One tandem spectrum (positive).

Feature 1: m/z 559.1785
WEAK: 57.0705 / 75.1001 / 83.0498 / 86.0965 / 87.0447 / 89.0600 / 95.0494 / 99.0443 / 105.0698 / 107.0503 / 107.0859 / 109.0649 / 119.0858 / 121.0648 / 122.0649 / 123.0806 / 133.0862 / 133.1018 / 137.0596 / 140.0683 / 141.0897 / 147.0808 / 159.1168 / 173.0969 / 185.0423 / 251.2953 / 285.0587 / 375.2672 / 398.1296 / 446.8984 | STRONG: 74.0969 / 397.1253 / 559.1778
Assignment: Tentative composition C26H32NaO12+. Retention 3.7 min.

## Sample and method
Source given for the study: environmental samples
MS platform: Q Exactive HF
Preparation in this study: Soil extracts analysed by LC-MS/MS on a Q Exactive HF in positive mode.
Material: forest soil
Method: positive mode LC-MS/MS, Q Exactive HF
Setting: forest
Dataset: Tuebingen Forest Soil Meta-Metabolome
Tags: Soil, Meta-Metabolome
MassIVE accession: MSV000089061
